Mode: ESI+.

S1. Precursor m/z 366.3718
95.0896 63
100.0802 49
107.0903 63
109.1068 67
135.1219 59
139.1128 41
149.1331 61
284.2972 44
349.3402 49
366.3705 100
Small ions: 149.1331 C11H17+. No formula scored well. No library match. RT 8.9 min.

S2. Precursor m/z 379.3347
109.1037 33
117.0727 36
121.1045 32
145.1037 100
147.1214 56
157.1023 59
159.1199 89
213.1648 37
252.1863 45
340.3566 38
Ion formula probably C28H43+. The call may need more than this one scan. Much of the strong signal is not assigned to this ion. RT 8.9 min.

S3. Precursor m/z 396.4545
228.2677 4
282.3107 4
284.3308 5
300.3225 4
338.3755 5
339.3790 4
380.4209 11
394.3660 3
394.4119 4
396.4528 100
No formula scored well. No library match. RT 8.9 min.

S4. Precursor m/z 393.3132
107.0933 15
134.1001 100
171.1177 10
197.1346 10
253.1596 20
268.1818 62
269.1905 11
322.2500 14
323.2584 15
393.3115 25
Ion formula probably C28H41O+. This scan alone may not settle the call. Much of the strong signal is not assigned to this ion. RT 9.0 min.

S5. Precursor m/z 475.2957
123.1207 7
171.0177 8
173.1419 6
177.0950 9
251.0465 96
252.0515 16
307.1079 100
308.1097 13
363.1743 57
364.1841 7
Ion formula probably C28H44O4P+. Likely class: Organic phosphoric acids and derivatives. This scan alone may not settle the call. RT 9.0 min.
Peak assignments: 251.0465 = C12H12O4P+; 363.1743 = C20H28O4P+

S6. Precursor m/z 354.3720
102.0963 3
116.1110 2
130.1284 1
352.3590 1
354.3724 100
Ion formula probably C23H48NO+. This scan alone may not settle the call. RT 9.1 min.

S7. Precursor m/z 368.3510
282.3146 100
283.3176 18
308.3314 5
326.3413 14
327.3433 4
Ion formula probably C23H46NO2+. This scan alone may not settle the call. RT 9.1 min.

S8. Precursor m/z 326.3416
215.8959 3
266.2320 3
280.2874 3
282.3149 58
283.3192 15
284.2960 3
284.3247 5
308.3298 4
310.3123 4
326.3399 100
Ranked ion formulas (unconfirmed): C21H44NO+, score 0.87. The first would be C21H43NO as [M+H]+. If C21H44NO+: assigned ions: 310.3123 C20H40NO+, 284.2960 C18H38NO+, 282.3149 C19H40N+. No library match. RT 9.1 min.

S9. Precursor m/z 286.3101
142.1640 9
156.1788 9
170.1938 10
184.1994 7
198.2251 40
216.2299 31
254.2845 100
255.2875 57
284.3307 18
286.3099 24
Composition C18H40NO+; not identified further. This scan alone may not settle the call. Much of the strong signal is not assigned to this ion. RT 9.1 min.

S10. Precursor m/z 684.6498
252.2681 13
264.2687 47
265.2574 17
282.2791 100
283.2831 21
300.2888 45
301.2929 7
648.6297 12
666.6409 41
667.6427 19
Tentatively the lipid Cer 42:0;O4 (C42H85NO5, [M+H]+). RT 9.2 min.
Peak assignments: 252.2681 = C17H34N+; 264.2687 = C18H34N+; 282.2791 = C18H36NO+; 648.6297 = C42H82NO3+ (loss of 2 H2O); 666.6409 = C42H84NO4+ (loss of H2O)

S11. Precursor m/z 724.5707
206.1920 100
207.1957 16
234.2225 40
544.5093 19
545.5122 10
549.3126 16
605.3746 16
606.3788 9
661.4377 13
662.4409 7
Tentatively the lipid HexCer 36:3;O2 (C42H77NO8, [M+H]+). RT 9.2 min.
Peak assignments: 206.1920 = C14H24N+; 234.2225 = C16H28N+

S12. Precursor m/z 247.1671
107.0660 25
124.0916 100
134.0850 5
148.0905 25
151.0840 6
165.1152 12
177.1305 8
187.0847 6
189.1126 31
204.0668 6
Ion formula probably C12H19N6+. This scan alone may not settle the call. Much of the strong signal is not assigned to this ion. RT 9.2 min.

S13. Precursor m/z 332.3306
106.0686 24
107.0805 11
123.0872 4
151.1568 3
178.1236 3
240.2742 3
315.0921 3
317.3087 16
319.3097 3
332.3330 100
Composition C23H42N+; not identified further. This scan alone may not settle the call. RT 9.3 min.

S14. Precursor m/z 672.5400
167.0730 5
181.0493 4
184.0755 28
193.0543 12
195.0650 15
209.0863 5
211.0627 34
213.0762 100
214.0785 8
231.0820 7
Ion formula probably C38H74NO8+. RT 9.3 min.
Peak assignments: 181.0493 = C9H9O4+; 184.0755 = C12H10NO+; 195.0650 = C10H11O4+; 211.0627 = C10H11O5+; 213.0762 = C10H13O5+

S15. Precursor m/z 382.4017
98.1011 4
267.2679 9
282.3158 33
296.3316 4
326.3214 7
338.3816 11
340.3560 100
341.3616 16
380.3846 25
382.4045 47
Composition C25H52NO+; not identified further. This scan alone may not settle the call. RT 9.4 min.

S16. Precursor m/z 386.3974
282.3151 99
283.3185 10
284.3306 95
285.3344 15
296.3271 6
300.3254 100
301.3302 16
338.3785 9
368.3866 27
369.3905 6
Likely formula C24H51NO2 ([M+H]+, ion C24H52NO2+). RT 9.4 min.
Peak assignments: 282.3151 = C19H40N+; 284.3306 = C19H42N+; 300.3254 = C19H42NO+ (loss of C5H10O); 338.3785 = C23H48N+ (loss of CH4O2)

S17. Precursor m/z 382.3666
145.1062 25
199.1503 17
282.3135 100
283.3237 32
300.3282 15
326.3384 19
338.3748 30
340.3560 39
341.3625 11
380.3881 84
Ion formula probably C24H48NO2+. RT 9.4 min.

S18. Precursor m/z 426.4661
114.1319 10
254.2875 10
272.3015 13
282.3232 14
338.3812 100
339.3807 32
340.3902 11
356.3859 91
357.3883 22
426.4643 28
Ion formula probably C28H60NO+. RT 9.4 min.

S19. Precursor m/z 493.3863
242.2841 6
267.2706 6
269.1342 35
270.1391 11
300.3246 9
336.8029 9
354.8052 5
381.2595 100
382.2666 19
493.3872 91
Ion formula probably C28H54NaO5+. This scan alone may not settle the call. RT 9.5 min.

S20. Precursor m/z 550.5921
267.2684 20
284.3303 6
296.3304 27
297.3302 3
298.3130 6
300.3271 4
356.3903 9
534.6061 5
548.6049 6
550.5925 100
Ion formula probably C37H76NO+. This scan alone may not settle the call. RT 9.5 min.

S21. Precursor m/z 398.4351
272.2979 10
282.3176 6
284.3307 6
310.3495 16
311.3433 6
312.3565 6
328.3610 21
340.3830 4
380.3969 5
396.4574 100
Ion formula probably C26H56NO+. Much of the strong signal is not assigned to this ion. RT 9.5 min.

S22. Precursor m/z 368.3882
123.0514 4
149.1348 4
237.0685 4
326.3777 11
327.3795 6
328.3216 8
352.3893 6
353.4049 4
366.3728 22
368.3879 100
Ion formula probably C24H50NO+. RT 9.5 min.

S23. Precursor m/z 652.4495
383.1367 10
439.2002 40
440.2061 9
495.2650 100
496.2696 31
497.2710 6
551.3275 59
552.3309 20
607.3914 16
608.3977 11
Ranked ion formulas (unconfirmed): C33H67NO9P+, score 0.09. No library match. RT 9.6 min.

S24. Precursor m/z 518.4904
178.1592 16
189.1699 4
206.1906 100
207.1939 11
Likely formula C34H65NO3 ([M+H-H2O]+, ion C34H64NO2+). Likely class: Fatty Acyls. RT 9.6 min.
Peak assignments: 178.1592 = C12H20N+; 206.1906 = C14H24N+

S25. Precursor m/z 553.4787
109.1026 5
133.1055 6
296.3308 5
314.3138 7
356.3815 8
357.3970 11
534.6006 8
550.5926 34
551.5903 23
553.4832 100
Ion formula probably C32H66NaO5+. Another ion of the same compound would help confirm this. RT 9.6 min.

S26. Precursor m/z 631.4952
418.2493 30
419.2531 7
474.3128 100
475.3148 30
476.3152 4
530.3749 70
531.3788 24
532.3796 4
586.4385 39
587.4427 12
Ion formula probably C37H68NaO6+. This scan alone may not settle the call. Much of the strong signal is not assigned to this ion. RT 9.7 min.

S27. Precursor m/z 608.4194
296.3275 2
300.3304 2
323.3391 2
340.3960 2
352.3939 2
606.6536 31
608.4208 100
Ion formula probably C36H60NNaO3P+. Another ion of the same compound would help confirm this. RT 9.7 min.

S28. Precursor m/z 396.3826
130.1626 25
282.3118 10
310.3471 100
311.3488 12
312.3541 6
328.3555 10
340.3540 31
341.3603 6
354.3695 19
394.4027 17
Composition C25H50NO2+; not identified further. This scan alone may not settle the call. RT 9.8 min.

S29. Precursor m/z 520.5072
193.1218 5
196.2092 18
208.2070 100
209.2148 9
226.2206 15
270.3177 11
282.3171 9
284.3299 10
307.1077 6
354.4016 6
Ion formula probably C34H66NO2+. Likely class: Sphingolipids. RT 9.9 min.
Peak assignments: 208.2070 = C14H26N+; 270.3177 = C18H40N+; 282.3171 = C19H40N+

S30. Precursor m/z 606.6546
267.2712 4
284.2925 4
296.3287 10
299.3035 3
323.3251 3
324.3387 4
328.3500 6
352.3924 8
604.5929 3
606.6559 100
Reads as siloxane background ion. This scan alone may not settle the call. RT 10.0 min.

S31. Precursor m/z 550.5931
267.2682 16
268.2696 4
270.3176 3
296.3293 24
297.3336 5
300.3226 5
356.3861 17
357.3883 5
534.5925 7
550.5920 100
Ion formula probably C37H76NO+. This scan alone may not settle the call. RT 10.0 min.

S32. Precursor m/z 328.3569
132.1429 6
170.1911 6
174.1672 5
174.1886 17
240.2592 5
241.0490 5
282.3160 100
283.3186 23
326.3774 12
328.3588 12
Ion formula probably C21H46NO+. The call may need more than this one scan. RT 10.1 min.
Peak assignments: 170.1911 = C11H24N+; 282.3160 = C19H40N+ (loss of C2H6O); 328.3588 = C21H46NO+ precursor

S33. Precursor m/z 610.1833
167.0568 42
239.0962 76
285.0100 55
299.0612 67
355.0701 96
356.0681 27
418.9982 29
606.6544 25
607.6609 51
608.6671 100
Reads as siloxane background ion. This scan alone may not settle the call. RT 10.1 min.

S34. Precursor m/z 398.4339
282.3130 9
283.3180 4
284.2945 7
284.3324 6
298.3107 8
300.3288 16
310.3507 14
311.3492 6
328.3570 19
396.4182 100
Ion formula probably C26H56NO+. RT 10.2 min.

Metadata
Organism or sample type: Trachymyrmex septentrionalis
Instrument: impact
Study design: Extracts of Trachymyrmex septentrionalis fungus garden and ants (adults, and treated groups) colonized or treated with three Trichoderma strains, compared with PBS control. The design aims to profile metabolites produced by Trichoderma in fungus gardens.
Run details: extract: dichloromethane-methanol 2:1; treatment: Trichoderma sp. JKS1884; material: ant
Title: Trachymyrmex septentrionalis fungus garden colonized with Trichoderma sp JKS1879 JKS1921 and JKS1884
